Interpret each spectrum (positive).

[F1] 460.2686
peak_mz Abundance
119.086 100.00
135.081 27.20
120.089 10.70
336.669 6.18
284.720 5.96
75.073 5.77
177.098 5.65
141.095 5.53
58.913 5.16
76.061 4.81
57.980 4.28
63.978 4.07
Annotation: Tentative composition C26H38NO6+. This scan alone may not settle the call. Eluted at 445 s.
Peaks:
m/z 119.086 C9H11+
m/z 135.081 C9H11O+

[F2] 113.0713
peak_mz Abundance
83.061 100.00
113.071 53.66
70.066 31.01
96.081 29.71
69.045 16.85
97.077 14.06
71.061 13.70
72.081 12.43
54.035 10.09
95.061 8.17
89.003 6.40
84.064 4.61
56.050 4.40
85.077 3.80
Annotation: C5H9N2O+; most likely C5H8N2O as [M+H]+. No structure assigned. Eluted at 447 s.
Peaks:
m/z 54.035 C3H4N+ loss of C2H5NO
m/z 56.050 C3H6N+ loss of C2H3NO
m/z 69.045 C3H5N2+ loss of C2H4O
m/z 70.066 C4H8N+ loss of HNCO
m/z 71.061 C3H7N2+ loss of C2H2O
m/z 83.061 C4H7N2+ loss of CH2O
m/z 95.061 C5H7N2+ loss of H2O
m/z 113.071 C5H9N2O+ (precursor)

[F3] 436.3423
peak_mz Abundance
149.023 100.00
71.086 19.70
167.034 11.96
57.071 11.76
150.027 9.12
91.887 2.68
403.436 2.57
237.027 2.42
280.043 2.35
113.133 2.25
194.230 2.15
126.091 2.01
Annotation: C26H46NO4+; most likely C26H42O4 as [M+NH4]+. No structure assigned. Class: Benzene and substituted derivatives. Eluted at 448 s.
Possible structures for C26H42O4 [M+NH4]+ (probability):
Dinonyl phthalate, CCCCCCCCCOC(=O)c1ccccc1C(=O)OCCCCCCCCC, p=11%
Octyl decyl phthalate, CCCCCCCCCCOC(=O)c1ccccc1C(=O)OCCCCCCCC, p=5%
1-O-heptyl 2-O-undecyl benzene-1,2-dicarboxylate, CCCCCCCCCCCOC(=O)c1ccccc1C(=O)OCCCCCCC, p=4%
bis(2-ethylheptyl) benzene-1,2-dicarboxylate, CCCCCC(CC)COC(=O)c1ccccc1C(=O)OCC(CC)CCCCC, p=3%
none of these, p=77%
Peaks:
m/z 57.071 C4H9+
m/z 71.086 C5H11+
m/z 149.023 C8H5O3+
m/z 167.034 C8H7O4+

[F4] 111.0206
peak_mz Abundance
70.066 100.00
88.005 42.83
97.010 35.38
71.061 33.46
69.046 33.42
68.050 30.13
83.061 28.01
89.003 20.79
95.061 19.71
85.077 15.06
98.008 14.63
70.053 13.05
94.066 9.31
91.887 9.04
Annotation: Formula: undetermined. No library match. Eluted at 449 s.

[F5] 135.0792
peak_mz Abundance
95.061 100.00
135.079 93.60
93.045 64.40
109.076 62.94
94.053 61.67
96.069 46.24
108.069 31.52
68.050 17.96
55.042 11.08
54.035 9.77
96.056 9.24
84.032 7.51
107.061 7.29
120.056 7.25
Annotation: Losses from the precursor: HCN to 108.069. Low-mass fragments fit 120.056 C6H6N3+, 107.061 C6H7N2+, 96.056 C4H6N3+, 95.061 C5H7N2+, 93.045 C5H5N2+. Formula: undetermined. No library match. Eluted at 451 s.

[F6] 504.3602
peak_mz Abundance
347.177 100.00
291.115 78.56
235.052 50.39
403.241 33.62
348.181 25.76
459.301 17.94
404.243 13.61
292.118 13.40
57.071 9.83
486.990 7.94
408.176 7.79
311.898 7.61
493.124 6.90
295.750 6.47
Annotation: Ranked ion formulas (unconfirmed): C30H51NO3P+ 0.22. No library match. Eluted at 452 s.

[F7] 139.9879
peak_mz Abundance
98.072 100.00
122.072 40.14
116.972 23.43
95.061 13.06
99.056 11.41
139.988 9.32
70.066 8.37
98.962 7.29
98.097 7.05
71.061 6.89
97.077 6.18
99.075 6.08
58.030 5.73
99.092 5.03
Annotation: Likely inorganic or metal-containing ion. This scan alone may not settle the call. Eluted at 455 s.

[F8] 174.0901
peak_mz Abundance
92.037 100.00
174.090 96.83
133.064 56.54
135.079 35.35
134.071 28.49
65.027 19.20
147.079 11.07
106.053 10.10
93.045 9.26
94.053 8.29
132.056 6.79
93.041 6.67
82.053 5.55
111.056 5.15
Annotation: Losses from the precursor: HCN to 147.079. Low-mass fragments fit 134.071 C7H8N3+, 132.056 C7H6N3+. Formula: undetermined. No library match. Eluted at 457 s.

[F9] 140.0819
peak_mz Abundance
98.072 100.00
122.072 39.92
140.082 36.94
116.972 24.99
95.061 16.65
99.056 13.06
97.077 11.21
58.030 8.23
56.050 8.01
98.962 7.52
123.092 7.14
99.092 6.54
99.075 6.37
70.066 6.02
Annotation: C6H10N3O+; most likely C6H9N3O as [M+H]+. No structure assigned. Eluted at 459 s.
Peaks:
m/z 56.050 C3H6N+ loss of C3H4N2O
m/z 58.030 C2H4NO+ loss of C4H6N2
m/z 70.066 C4H8N+ loss of C2H2N2O
m/z 95.061 C5H7N2+ loss of CH3NO
m/z 97.077 C5H9N2+ loss of HNCO
m/z 98.072 C4H8N3+ loss of C2H2O
m/z 99.056 C4H7N2O+ loss of C2H3N
m/z 122.072 C6H8N3+ loss of H2O
m/z 140.082 C6H10N3O+ (precursor)

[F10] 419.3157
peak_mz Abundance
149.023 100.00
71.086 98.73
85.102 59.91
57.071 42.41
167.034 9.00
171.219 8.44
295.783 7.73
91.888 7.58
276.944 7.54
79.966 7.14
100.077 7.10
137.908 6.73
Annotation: Low-mass fragments fit 149.023 C8H5O3+, 85.102 C6H13+. Formula: undetermined. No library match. Eluted at 459 s.

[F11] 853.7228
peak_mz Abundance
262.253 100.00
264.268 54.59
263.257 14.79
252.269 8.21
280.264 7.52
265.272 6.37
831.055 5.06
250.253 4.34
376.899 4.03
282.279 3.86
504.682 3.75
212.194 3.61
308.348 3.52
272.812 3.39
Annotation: Tentatively the lipid HexCer 44:3;O2 (C50H93NO8, [M+NH4]+). Eluted at 460 s.
Peaks:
m/z 250.253 C17H32N+
m/z 252.269 C17H34N+
m/z 262.253 C18H32N+
m/z 264.268 C18H34N+
m/z 280.264 C18H34NO+

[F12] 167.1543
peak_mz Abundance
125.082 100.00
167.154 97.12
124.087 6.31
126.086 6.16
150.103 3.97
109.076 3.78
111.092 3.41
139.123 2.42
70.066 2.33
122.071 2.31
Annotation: Tentative composition C10H19N2+. This scan alone may not settle the call. Eluted at 461 s.

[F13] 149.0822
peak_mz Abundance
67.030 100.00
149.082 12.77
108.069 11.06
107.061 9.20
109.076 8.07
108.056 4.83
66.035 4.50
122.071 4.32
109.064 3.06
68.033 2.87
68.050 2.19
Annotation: C7H9N4+; most likely C7H8N4 as [M+H]+. No structure assigned. Eluted at 461 s.
Possible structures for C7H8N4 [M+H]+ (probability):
(2,6-dimethylpyrimidin-4-yl)cyanamide, Cc1cc(NC#N)nc(C)n1, p=40%
(4,6-Dimethylpyrimidin-2-yl)cyanamide, Cc1cc(C)nc(NC#N)n1, p=14%
5,7-dimethyl-[1,2,4]triazolo[1,5-a]pyrimidine, Cc1cc(C)n2ncnc2n1, p=10%
none of these, p=36%
Peaks:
m/z 66.035 C4H4N+ loss of C3H5N3
m/z 67.030 C3H3N2+ loss of C4H6N2
m/z 107.061 C6H7N2+ loss of CH2N2
m/z 108.056 C5H6N3+ loss of C2H3N
m/z 108.069 C6H8N2+•
m/z 109.076 C6H9N2+ loss of CN2
m/z 122.071 C6H8N3+ loss of HCN
m/z 149.082 C7H9N4+ (precursor)

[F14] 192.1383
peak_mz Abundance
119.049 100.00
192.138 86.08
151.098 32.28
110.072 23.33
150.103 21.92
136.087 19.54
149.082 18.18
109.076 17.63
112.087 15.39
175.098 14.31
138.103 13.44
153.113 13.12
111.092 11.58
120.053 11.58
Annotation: Likely DEET, CCN(CC)C(=O)c1cccc(C)c1 or a close isomer (C12H17NO, [M+H]+). Eluted at 464 s.

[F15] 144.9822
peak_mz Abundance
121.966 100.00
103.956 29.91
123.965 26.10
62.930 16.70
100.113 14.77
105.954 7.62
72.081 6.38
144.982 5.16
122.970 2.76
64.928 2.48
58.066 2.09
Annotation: Likely inorganic or metal-containing ion. Eluted at 464 s.

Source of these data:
Organism: Homo sapiens
Acquired on: Q Exactive
Study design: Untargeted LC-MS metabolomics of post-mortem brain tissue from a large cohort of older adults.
Material: brain tissue
Data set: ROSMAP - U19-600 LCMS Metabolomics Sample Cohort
